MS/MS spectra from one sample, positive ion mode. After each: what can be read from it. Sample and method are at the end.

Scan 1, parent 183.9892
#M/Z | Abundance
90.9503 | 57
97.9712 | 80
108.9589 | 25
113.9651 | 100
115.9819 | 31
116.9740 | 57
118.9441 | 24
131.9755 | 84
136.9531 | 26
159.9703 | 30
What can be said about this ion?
Likely inorganic or metal-containing ion. RT 10.4 min.

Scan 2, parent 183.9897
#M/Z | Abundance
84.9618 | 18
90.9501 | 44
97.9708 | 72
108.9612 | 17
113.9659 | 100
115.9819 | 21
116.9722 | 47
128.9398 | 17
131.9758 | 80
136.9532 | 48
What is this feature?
Likely inorganic or metal-containing ion. RT 10.5 min.

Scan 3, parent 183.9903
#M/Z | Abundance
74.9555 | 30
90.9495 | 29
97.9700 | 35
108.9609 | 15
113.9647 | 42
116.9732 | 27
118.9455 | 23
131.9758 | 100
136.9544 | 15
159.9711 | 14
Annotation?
Likely inorganic or metal-containing ion. RT 10.4 min.

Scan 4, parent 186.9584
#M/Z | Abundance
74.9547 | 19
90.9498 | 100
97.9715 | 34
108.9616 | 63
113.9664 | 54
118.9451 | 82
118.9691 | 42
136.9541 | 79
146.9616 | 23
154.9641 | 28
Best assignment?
Likely inorganic or metal-containing ion. RT 10.5 min.

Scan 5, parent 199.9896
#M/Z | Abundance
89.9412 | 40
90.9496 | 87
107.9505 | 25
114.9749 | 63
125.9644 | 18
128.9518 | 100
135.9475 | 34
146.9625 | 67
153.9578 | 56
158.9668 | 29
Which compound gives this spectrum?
Likely inorganic or metal-containing ion. RT 10.4 min.

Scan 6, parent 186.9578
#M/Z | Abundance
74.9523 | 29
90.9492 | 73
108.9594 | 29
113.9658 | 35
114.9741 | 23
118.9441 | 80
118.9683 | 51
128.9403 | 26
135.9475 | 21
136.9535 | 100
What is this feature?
Likely inorganic or metal-containing ion. RT 10.4 min.

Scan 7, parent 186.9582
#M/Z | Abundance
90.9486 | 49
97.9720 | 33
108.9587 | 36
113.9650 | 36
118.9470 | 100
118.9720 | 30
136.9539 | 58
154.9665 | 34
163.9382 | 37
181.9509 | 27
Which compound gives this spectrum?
Likely inorganic or metal-containing ion. RT 10.5 min.

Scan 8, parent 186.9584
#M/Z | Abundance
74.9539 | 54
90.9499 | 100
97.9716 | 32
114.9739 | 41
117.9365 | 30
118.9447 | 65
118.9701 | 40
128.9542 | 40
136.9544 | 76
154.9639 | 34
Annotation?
Likely inorganic or metal-containing ion. RT 10.5 min.

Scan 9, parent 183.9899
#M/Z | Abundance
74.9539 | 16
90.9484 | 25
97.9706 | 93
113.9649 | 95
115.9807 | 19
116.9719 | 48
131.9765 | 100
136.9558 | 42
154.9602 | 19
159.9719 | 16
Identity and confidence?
Likely inorganic or metal-containing ion. RT 10.4 min.

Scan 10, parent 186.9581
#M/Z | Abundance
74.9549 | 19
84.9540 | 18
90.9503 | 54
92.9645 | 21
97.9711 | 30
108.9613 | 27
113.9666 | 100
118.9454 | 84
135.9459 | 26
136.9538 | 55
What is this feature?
Likely inorganic or metal-containing ion. RT 10.4 min.

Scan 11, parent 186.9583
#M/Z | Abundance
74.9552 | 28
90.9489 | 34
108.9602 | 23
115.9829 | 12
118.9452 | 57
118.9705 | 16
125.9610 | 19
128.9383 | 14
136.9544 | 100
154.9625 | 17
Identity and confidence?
Likely inorganic or metal-containing ion. A better scan would help confirm this. RT 10.5 min.

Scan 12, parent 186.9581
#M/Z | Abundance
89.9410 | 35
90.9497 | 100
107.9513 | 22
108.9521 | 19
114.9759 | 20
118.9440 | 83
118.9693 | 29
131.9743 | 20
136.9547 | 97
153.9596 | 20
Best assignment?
Likely inorganic or metal-containing ion. A better scan would help confirm this. RT 10.4 min.

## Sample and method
Mass spectrometer: maXis
Study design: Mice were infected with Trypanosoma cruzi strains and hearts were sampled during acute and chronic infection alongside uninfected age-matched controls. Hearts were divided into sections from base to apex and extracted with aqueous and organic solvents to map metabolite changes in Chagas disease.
Sample metadata: run type: blank
Data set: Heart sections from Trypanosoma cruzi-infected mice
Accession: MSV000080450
